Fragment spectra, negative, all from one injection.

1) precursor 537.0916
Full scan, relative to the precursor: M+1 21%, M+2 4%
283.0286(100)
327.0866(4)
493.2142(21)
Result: Candidate ion formulas, none certain: C20H25O15S- (53% of fragment height). Observed at 52.1 min. Collision energy 35.

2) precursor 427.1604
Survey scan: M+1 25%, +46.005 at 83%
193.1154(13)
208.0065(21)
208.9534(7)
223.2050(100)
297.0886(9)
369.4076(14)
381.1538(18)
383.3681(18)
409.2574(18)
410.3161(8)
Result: Best ion formula, uncertain: C20H27O10-. Observed at 52.8 min. Collision energy 35.

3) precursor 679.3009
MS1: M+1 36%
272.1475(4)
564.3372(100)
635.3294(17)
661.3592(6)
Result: Candidate ion formulas, none certain: C41H44FN2O4S- (59% of fragment height). Observed at 54.0 min. Collision energy 35.

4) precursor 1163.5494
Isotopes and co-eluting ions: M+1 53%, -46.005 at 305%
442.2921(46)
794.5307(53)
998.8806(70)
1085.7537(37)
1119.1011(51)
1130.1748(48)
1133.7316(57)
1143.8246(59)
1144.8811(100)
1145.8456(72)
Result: Best ion formula, uncertain: C55H87O26-. Much of the strong signal is not assigned to this ion. Observed at 54.2 min. Collision energy 35.

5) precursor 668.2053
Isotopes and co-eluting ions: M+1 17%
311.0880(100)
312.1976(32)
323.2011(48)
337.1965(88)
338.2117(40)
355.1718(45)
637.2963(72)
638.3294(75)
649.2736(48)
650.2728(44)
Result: Best ion formula, uncertain: C34H35O14-. What was isolated is the M+1 isotope of that ion. Observed at 54.6 min. Collision energy 35.

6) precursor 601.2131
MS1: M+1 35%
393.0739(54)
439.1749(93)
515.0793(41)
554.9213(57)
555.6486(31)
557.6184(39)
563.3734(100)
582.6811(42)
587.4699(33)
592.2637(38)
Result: Best ion formula, uncertain: C27H37O15-. Much of the strong signal is not assigned to this ion. Observed at 55.3 min. Collision energy 35.

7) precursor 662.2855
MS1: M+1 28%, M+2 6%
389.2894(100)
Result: Candidate ion formulas, none certain: C37H45NO8P- (72% of fragment height). Observed at 55.8 min. Collision energy 35.

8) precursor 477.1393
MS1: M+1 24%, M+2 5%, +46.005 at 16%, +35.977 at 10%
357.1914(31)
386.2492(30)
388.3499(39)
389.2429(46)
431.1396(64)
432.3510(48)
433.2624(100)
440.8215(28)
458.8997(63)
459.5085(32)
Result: Best ion formula, uncertain: C23H25O11-. This scan alone may not settle the call. Much of the strong signal is not assigned to this ion. Observed at 56.4 min. Collision energy 35.

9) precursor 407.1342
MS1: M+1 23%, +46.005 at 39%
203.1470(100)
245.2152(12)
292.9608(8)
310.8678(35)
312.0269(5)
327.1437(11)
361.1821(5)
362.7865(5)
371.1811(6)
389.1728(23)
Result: Best ion formula, uncertain: C20H23O9-. Much of the strong signal is not assigned to this ion. Observed at 58.0 min. Collision energy 35.

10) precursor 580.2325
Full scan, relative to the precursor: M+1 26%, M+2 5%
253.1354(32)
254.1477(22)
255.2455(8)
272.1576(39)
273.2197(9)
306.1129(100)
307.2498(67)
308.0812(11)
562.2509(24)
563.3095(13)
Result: Candidate ion formulas, none certain: C27H38N3O9S- (73% of fragment height). Observed at 59.0 min. Collision energy 35.

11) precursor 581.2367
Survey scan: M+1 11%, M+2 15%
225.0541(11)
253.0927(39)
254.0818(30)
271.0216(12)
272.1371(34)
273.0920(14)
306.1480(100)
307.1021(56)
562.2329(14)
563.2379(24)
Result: No confident match or formula. Observed at 59.1 min. Collision energy 35.

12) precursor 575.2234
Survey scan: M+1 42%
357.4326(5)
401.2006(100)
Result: Candidate ion formulas, none certain: C28H35N2O11- (52% of fragment height). Observed at 59.7 min. Collision energy 35.

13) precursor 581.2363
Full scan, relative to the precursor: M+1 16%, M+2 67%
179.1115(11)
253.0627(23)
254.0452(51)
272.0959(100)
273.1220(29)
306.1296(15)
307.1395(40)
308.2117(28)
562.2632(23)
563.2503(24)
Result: Candidate ion formulas, none certain: C27H37N2O12- (72% of fragment height). Observed at 60.1 min. Collision energy 35.

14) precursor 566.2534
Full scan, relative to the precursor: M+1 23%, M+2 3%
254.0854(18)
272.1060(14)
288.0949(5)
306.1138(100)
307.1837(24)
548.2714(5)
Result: Candidate ion formulas, none certain: C27H40N3O8S- (84% of fragment height). Observed at 60.5 min. Collision energy 35.

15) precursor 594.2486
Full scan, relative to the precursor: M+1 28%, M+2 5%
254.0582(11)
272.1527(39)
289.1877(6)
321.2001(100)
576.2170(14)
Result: Candidate ion formulas, none certain: C28H40N3O9S- (83% of fragment height). Observed at 60.6 min. Collision energy 35.

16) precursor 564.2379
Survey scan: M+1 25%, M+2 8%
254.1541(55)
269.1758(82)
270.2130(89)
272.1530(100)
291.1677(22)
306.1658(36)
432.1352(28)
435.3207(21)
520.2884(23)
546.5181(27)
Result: Candidate ion formulas, none certain: C27H38N3O8S- (71% of fragment height). Observed at 60.9 min. Collision energy 35.

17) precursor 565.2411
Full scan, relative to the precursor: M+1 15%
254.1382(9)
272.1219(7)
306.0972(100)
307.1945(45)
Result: No annotation. Observed at 61.8 min. Collision energy 35.

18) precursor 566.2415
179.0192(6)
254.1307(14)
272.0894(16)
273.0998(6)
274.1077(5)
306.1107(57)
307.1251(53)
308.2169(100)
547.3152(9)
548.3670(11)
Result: Candidate ion formulas, none certain: C28H40NO9S- (77% of fragment height). The spectrum may be mixed. Observed at 62.1 min. Collision energy 35.

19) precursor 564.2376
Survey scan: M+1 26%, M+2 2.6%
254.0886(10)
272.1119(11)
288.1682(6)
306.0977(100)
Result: Candidate ion formulas, none certain: C27H38N3O8S- (82% of fragment height). Observed at 62.2 min. Collision energy 35.

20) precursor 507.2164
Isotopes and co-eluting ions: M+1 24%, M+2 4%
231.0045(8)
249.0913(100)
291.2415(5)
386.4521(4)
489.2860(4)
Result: Candidate ion formulas, none certain: C25H35N2O7S- (57% of fragment height). Observed at 63.2 min. Collision energy 35.

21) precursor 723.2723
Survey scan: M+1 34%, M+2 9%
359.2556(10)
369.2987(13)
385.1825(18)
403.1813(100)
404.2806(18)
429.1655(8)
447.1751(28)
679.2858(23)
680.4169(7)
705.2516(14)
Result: Candidate ion formulas, none certain: C32H43N4O15- (76% of fragment height). Observed at 63.6 min. Collision energy 35.

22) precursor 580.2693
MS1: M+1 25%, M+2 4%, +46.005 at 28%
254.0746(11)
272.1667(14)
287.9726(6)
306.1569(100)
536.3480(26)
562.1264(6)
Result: Candidate ion formulas, none certain: C28H42N3O8S- (58% of fragment height). Observed at 63.6 min. Collision energy 35.

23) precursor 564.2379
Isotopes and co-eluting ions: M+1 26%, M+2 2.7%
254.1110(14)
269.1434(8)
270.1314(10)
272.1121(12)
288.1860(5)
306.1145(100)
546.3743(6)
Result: Candidate ion formulas, none certain: C27H38N3O8S- (72% of fragment height). Observed at 63.9 min. Collision energy 35.

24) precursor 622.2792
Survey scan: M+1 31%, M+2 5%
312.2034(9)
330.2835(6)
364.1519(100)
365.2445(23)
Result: Candidate ion formulas, none certain: C30H44N3O9S- (79% of fragment height). Observed at 64.3 min. Collision energy 35.

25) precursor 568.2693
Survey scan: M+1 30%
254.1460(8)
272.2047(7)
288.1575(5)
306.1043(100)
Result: Candidate ion formulas, none certain: C27H42N3O8S- (87% of fragment height). Observed at 64.4 min. Collision energy 35.

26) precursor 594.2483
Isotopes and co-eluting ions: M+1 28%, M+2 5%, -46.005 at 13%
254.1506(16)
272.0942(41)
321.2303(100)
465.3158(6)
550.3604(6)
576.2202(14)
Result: Candidate ion formulas, none certain: C28H40N3O9S- (72% of fragment height). Observed at 65.3 min. Collision energy 35.

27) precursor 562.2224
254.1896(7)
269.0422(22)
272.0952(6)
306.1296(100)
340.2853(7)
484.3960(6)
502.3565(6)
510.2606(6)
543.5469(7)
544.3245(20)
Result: Candidate ion formulas, none certain: C27H36N3O8S- (42% of fragment height). The spectrum may be mixed. Observed at 65.5 min. Collision energy 35.

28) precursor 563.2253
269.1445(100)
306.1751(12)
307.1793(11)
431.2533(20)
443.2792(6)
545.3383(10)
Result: Candidate ion formulas, none certain: C28H39N2O6S2- (72% of fragment height). The spectrum may be mixed. Observed at 65.5 min. Collision energy 35.

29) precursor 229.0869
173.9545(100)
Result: Ion formula C14H13O3-; adduct and structure open. This scan alone may not settle the call. Much of the strong signal is not assigned to this ion. Observed at 66.2 min. Collision energy 35.

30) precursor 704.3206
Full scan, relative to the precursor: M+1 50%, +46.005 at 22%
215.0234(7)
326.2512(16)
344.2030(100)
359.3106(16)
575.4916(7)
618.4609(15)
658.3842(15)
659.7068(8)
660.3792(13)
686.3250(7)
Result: Candidate ion formulas, none certain: C44H47FNO4S- (50% of fragment height); C39H50N3O5S2- (50% of fragment height). Observed at 66.5 min. Collision energy 35.

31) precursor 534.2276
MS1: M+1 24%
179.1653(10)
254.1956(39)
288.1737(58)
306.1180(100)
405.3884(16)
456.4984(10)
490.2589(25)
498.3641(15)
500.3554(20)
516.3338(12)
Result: Candidate ion formulas, none certain: C29H35F3NO3S- (44% of fragment height). Observed at 66.9 min. Collision energy 35.

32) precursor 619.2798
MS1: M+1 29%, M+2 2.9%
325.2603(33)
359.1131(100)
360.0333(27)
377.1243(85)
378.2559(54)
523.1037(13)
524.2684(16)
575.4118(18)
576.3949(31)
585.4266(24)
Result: Candidate ion formulas, none certain: C30H43N4O8S- (60% of fragment height). Observed at 67.8 min. Collision energy 35.

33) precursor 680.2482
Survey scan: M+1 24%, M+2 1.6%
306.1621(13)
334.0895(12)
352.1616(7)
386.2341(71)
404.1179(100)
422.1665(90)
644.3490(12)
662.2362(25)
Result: Precursor loses H2O to 662.2362. Candidate ion formulas, none certain: C31H42N3O12S- (76% of fragment height). Observed at 67.9 min. Collision energy 35.

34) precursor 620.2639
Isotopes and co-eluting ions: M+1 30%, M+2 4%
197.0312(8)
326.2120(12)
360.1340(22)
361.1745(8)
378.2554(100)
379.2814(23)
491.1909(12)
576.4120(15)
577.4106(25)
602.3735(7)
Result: Candidate ion formulas, none certain: C30H42N3O9S- (66% of fragment height). Observed at 69.2 min. Collision energy 35.

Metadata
Listed for the study as a whole: Petroselinum crispum, blank sample
MS platform: LTQ-FT (Thermo Fisher Scientific)
Run details: tissue: root; organism: Petroselinum crispum; treatment: cultivation shelf grown
Title: LC-MS analysis of parsley
